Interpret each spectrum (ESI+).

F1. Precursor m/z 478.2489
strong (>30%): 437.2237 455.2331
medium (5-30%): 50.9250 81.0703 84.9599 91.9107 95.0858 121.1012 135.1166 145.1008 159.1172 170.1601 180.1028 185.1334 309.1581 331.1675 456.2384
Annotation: Small ions: 159.1172 C12H15+, 145.1008 C11H13+, 135.1166 C10H15+, 121.1012 C9H13+, 95.0858 C7H11+, 81.0703 C6H9+. No formula scored well. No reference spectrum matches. Eluted at 244 s.

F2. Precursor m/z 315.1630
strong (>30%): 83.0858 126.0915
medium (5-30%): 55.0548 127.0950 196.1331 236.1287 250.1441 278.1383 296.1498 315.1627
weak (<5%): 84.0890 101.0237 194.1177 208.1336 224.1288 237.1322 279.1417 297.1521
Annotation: Ion formula probably C15H24NO6+. What was isolated is the M+1 isotope of that ion. Eluted at 200 s.

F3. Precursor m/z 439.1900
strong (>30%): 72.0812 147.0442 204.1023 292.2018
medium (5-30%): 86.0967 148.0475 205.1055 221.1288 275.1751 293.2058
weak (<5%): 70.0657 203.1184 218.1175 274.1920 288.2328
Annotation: Small ions: 86.0967 C5H12N+, 72.0812 C4H10N+. No formula scored well. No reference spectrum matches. Eluted at 180 s.

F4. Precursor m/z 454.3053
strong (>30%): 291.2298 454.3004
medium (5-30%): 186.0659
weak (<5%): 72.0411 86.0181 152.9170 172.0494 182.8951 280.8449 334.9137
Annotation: Formula candidates: C23H46NNaO4P+, score 0.10. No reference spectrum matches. Eluted at 518 s.

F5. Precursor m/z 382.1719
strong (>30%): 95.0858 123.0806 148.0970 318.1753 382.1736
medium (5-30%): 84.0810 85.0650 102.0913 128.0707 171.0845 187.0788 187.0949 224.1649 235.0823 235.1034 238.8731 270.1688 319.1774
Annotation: Small ions: 148.0970 C6H14NO3+, 128.0707 C6H10NO2+, 123.0806 C8H11O+, 102.0913 C5H12NO+, 95.0858 C7H11+, 85.0650 C5H9O+, 84.0810 C5H10N+. Commonly read as 84.0810 (lysine or pipecolate immonium), though other structures fit. No formula scored well. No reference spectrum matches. Eluted at 170 s.

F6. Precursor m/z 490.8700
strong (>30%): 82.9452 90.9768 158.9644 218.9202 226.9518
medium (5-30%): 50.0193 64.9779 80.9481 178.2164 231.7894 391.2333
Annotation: Reads as inorganic or metal-containing ion. Eluted at 709 s.

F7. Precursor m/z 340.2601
strong (>30%): 209.1652 [C12H21N2O+] 322.2492 [C18H32N3O2+ loss of H2O] 340.2592 [C18H34N3O3+ (precursor)]
medium (5-30%): 69.0707 [C5H9+] 96.0811 [C6H10N+] 113.1077 [C6H13N2+] 114.0916 [C6H12NO+] 227.1763 [C12H23N2O2+] 296.1589 323.2507
weak (<5%): 84.0810 [C5H10N+] 86.0965 [C5H12N+]
Annotation: Likely O=C1CCCCCNC(=O)CCCCCNC(=O)CCCCCN1 (C18H33N3O3, [M+H]+). Class: Lactams. Eluted at 147 s.
Possible structures for C18H33N3O3 [M+H]+ (probability): O=C1CCCCCNC(=O)CCCCCNC(=O)CCCCCN1, p=74% | other, p=26%

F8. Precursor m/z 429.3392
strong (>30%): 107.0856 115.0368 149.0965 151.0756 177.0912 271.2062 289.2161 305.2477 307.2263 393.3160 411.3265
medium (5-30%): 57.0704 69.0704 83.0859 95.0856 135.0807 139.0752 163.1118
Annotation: Small ions: 163.1118 C11H15O+, 149.0965 C10H13O+, 135.0807 C9H11O+, 107.0856 C8H11+, 95.0856 C7H11+, 83.0859 C6H11+, 69.0704 C5H9+, 57.0704 C4H9+. No formula scored well. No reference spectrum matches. Eluted at 410 s.

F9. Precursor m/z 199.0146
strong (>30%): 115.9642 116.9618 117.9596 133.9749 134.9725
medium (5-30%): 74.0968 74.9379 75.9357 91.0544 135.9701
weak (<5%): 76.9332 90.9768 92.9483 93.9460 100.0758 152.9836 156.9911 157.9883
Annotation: Reads as inorganic or metal-containing ion. Eluted at 716 s.

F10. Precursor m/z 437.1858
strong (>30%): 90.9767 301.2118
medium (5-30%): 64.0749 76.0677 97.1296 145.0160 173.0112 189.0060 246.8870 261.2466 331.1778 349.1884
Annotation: Formula candidates: C18H34N2O6PS+, score 0.09. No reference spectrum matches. Eluted at 495 s.

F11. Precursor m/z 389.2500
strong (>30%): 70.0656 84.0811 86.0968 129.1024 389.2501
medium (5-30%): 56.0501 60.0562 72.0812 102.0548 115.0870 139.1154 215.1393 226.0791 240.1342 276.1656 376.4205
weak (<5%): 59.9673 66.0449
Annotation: Small ions: 129.1024 C6H13N2O+, 115.0870 C5H11N2O+, 102.0548 C4H8NO2+, 86.0968 C5H12N+, 84.0811 C5H10N+, 72.0812 C4H10N+, 70.0656 C4H8N+, 56.0501 C3H6N+. Commonly read as 86.0968 (leucine or isoleucine immonium), 84.0811 (lysine or pipecolate immonium), 70.0656 (proline immonium), though other structures fit. No formula scored well. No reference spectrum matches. Eluted at 28 s.

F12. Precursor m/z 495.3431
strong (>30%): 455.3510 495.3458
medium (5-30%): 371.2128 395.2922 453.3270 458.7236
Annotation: Formula candidates: C25H52O7P+, score 0.10. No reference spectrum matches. Eluted at 460 s.

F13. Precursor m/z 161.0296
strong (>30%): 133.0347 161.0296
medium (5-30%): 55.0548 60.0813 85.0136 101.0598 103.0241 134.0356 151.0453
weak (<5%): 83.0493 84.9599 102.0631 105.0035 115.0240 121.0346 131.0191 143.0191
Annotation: Probably not a sample metabolite as such: magnesium adduct ion, MgC4H9O5+. Eluted at 16 s.

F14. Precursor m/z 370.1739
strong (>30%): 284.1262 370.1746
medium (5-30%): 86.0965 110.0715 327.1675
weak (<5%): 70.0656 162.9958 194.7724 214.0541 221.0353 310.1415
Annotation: Precursor loses HNCO to 327.1675. Small ions: 110.0715 C5H8N3+, 86.0965 C5H12N+, 70.0656 C4H8N+. Commonly read as 110.0715 (histidine immonium), though other structures fit. Formula candidates: C16H20N9O2+, score 0.15. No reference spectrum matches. Eluted at 155 s.

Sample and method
Sample origin: Rattus norvegicus
Instrument: Q Exactive
Preparation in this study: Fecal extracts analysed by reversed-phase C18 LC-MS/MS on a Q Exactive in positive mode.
Material: feces
Treatment: control diet
Setting: chronic disruption of rhythms
Study: ONR Primary - Rat - fecal
Tags: ONR, Stool, metabolomics, sleep, GNPS
Accession: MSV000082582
